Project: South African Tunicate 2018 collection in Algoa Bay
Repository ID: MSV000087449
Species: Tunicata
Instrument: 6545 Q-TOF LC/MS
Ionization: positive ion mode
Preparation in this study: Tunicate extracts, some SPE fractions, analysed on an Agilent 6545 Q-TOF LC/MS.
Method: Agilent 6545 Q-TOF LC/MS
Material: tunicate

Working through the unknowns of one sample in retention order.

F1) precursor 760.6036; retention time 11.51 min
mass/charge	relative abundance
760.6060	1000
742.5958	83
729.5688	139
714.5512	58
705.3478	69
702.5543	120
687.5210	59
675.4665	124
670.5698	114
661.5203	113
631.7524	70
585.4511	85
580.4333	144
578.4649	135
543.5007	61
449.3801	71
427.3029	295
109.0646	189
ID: Fragments with one fitting formula: 109.0646 C7H9O+. Formula: undetermined. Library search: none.

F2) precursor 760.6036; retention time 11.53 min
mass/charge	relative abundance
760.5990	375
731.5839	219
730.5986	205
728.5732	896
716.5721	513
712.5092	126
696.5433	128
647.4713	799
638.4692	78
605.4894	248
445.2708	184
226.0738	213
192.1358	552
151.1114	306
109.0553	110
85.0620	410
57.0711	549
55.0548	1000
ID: Losses from the precursor: CH4O to 728.5732. Fragments with one fitting formula: 151.1114 C10H15O+, 55.0548 C4H7+. Formula: undetermined. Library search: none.

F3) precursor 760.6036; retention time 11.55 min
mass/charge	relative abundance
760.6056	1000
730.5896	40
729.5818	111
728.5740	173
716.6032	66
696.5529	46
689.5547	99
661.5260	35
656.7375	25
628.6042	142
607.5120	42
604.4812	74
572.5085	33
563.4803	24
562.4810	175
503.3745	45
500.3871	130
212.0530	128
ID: Losses from the precursor: CH2O to 730.5896, CH4O to 728.5740. Formula: undetermined. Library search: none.

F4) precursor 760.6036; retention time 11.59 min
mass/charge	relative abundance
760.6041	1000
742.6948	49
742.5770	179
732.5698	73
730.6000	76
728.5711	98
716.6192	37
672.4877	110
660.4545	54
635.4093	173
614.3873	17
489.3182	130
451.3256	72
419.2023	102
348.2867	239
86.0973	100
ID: Losses from the precursor: C2H4 to 732.5698, CH4O to 728.5711. Formula: undetermined. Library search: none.

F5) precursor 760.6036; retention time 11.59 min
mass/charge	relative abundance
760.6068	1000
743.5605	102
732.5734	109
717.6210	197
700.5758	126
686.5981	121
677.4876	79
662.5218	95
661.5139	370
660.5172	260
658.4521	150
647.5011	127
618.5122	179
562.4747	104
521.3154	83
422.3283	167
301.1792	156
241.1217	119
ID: Losses from the precursor: C2H2O3 to 686.5981. Formula: undetermined. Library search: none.

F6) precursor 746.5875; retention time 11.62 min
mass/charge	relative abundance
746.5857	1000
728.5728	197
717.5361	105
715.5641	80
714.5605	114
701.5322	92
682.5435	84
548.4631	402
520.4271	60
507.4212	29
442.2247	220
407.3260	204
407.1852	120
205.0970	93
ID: Losses from the precursor: H2O to 728.5728, CH4O to 714.5605. Formula: undetermined. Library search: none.

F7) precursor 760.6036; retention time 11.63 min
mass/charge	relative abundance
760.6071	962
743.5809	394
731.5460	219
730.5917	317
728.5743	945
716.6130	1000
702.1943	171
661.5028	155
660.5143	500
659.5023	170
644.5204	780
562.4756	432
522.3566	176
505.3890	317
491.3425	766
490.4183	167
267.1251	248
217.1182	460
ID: Losses from the precursor: CH2O to 730.5917, CH4O to 728.5743, CO2 to 716.6130. Formula: undetermined. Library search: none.

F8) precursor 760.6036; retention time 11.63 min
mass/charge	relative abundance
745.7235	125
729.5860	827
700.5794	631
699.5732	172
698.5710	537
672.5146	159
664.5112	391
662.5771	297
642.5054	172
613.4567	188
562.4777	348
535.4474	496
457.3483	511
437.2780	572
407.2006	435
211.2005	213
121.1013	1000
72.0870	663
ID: Losses from the precursor: C2H4O2 to 700.5794. Fragments with one fitting formula: 121.1013 C9H13+. Formula: undetermined. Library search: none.

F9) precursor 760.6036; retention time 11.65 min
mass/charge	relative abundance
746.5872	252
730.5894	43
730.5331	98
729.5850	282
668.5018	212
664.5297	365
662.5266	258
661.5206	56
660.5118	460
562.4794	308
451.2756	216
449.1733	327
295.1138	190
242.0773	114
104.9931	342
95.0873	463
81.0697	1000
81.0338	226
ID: Fragments with one fitting formula: 81.0697 C6H9+, 81.0338 C5H5O+. Formula: undetermined. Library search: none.

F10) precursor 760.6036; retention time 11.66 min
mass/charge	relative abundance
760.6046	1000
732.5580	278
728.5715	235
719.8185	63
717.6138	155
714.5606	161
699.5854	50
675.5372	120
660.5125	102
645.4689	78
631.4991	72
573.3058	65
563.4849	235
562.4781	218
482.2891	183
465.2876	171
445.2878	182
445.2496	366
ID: Losses from the precursor: CH4O to 728.5715, C2H6O to 714.5606. Formula: undetermined. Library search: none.

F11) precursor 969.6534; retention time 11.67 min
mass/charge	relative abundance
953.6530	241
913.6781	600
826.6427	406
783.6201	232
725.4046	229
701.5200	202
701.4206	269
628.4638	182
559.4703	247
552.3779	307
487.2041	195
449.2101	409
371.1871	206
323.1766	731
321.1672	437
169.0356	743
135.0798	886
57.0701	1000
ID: Fragments with one fitting formula: 135.0798 C9H11O+, 57.0701 C4H9+. Formula: undetermined. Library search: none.

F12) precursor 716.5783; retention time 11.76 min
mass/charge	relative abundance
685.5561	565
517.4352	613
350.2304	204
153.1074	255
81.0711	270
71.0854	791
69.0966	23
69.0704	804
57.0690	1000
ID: Fragments with one fitting formula: 71.0854 C5H11+, 69.0704 C5H9+, 57.0690 C4H9+. Formula: undetermined. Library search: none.

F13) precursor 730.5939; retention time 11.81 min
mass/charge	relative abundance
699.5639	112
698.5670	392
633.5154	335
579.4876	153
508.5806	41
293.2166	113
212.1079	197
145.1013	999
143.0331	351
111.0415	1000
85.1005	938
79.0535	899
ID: Losses from the precursor: CH4O to 698.5670. Fragments with one fitting formula: 145.1013 C11H13+, 85.1005 C6H13+, 79.0535 C6H7+. Formula: undetermined. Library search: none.

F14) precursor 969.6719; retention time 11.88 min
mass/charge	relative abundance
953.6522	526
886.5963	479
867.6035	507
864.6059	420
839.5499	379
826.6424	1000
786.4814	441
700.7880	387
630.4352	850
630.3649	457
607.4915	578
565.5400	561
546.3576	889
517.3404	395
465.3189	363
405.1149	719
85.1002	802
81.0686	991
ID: Fragments with one fitting formula: 85.1002 C6H13+, 81.0686 C6H9+. Formula: undetermined. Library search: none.

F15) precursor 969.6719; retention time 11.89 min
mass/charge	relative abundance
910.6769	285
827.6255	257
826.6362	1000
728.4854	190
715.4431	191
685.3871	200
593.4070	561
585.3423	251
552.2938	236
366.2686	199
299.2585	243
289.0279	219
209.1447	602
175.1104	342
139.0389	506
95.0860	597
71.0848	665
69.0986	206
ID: Fragments with one fitting formula: 139.0389 C7H7O3+, 95.0860 C7H11+, 71.0848 C5H11+. Formula: undetermined. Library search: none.

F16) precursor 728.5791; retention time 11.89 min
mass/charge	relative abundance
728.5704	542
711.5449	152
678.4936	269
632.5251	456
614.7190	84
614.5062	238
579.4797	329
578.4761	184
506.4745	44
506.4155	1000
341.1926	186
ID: Ranked ion formulas (unconfirmed): C40H78N3O8+, score 0.27. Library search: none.

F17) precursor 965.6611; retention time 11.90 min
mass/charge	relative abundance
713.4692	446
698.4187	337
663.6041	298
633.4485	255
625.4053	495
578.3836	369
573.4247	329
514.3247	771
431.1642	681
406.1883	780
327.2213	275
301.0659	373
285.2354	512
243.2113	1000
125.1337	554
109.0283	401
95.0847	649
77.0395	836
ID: Fragments with one fitting formula: 109.0283 C6H5O2+, 95.0847 C7H11+. Formula: undetermined. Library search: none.

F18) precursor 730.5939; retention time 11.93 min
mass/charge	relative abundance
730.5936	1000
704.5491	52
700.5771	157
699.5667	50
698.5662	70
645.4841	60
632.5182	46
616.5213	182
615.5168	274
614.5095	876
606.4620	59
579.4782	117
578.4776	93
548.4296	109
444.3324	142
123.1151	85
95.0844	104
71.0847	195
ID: Losses from the precursor: CH2O to 700.5771. Fragments with one fitting formula: 95.0844 C7H11+, 71.0847 C5H11+. Formula: undetermined. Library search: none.

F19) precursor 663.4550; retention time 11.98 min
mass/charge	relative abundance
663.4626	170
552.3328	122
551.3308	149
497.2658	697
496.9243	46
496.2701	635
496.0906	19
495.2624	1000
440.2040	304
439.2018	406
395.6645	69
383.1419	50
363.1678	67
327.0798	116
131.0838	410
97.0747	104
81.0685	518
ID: Tentatively Tris(2,4-di-tert-butylphenyl)phosphate, CC(C)(C)c1ccc(OP(=O)(Oc2ccc(C(C)(C)C)cc2C(C)(C)C)Oc2ccc(C(C)(C)C)cc2C(C)(C)C)c(C(C)(C)C)c1 or a related isomer (C42H63O4P, [M+H]+). Estimated probability 0.50.
Chance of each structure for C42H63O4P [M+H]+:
- Tris(2,4-di-tert-butylphenyl)phosphate, CC(C)(C)c1ccc(OP(=O)(Oc2ccc(C(C)(C)C)cc2C(C)(C)C)Oc2ccc(C(C)(C)C)cc2C(C)(C)C)c(C(C)(C)C)c1 (0.38)
- tris(2,5-ditert-butylphenyl) phosphate, CC(C)(C)c1ccc(C(C)(C)C)c(OP(=O)(Oc2cc(C(C)(C)C)ccc2C(C)(C)C)Oc2cc(C(C)(C)C)ccc2C(C)(C)C)c1 (0.05)
- tris(2,6-ditert-butylphenyl) phosphate, CC(C)(C)c1cccc(C(C)(C)C)c1OP(=O)(Oc1c(C(C)(C)C)cccc1C(C)(C)C)Oc1c(C(C)(C)C)cccc1C(C)(C)C (0.04)
- none of these (0.53)
Peak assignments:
- 81.0685: C6H9+
- 439.2018: C26H32O4P+
- 495.2624: C30H40O4P+ (C12H24 lost)
- 496.2701: C30H41O4P+•
- 552.3328: C34H49O4P+•

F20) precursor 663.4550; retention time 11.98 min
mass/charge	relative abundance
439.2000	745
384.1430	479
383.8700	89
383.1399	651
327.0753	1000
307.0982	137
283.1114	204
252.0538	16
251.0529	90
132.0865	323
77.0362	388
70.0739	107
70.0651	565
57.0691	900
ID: Fragments with one fitting formula: 70.0651 C4H8N+, 57.0691 C4H9+. Often a marker: 70.0651 (proline immonium); isomers are possible. Formula: undetermined. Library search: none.

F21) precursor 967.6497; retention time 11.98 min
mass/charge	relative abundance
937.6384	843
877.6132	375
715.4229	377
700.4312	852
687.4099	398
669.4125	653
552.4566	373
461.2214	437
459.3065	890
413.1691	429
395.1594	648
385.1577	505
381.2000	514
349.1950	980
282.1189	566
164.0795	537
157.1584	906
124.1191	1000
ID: Losses from the precursor: CH2O to 937.6384. Fragments with one fitting formula: 157.1584 C10H21O+. Formula: undetermined. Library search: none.

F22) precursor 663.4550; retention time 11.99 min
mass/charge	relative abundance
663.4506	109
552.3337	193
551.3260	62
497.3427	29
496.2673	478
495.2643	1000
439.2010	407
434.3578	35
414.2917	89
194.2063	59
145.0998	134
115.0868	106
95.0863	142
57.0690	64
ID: Likely Tris(2,4-di-tert-butylphenyl)phosphate, CC(C)(C)c1ccc(OP(=O)(Oc2ccc(C(C)(C)C)cc2C(C)(C)C)Oc2ccc(C(C)(C)C)cc2C(C)(C)C)c(C(C)(C)C)c1 (C42H63O4P, [M+H]+). Likely class: Organic phosphoric acids and derivatives. Estimated probability 0.78.
Chance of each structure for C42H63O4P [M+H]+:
- Tris(2,4-di-tert-butylphenyl)phosphate, CC(C)(C)c1ccc(OP(=O)(Oc2ccc(C(C)(C)C)cc2C(C)(C)C)Oc2ccc(C(C)(C)C)cc2C(C)(C)C)c(C(C)(C)C)c1 (0.78)
- none of these (0.22)
Peak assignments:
- 57.0690: C4H9+ (piece *C(C)(C)C)
- 145.0998: C11H13+
- 439.2010: C26H32O4P+
- 495.2643: C30H40O4P+ (C12H24 lost)
- 551.3260: C34H48O4P+ (C8H16 lost)
- 552.3337: C34H49O4P+•
- 663.4506: C42H64O4P+ (precursor)

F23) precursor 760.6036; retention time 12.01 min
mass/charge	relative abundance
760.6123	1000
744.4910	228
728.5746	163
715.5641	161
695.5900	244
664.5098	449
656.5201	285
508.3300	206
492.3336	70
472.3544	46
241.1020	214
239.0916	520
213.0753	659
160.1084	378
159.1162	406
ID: Losses from the precursor: CH4O to 728.5746. Fragments with one fitting formula: 159.1162 C12H15+. Formula: undetermined. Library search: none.

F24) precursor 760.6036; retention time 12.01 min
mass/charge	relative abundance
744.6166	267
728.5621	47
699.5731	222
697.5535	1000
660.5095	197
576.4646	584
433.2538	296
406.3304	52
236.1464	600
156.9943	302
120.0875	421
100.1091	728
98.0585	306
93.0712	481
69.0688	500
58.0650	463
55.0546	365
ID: Fragments with one fitting formula: 69.0688 C5H9+, 58.0650 C3H8N+, 55.0546 C4H7+. Formula: undetermined. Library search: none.

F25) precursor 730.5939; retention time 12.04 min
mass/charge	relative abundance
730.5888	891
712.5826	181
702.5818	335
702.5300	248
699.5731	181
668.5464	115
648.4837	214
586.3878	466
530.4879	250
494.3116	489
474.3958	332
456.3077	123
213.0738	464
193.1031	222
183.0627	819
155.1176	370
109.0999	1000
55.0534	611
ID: Losses from the precursor: H2O to 712.5826. Fragments with one fitting formula: 155.1176 C8H15N2O+, 109.0999 C8H13+, 55.0534 C4H7+. Formula: undetermined. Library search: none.
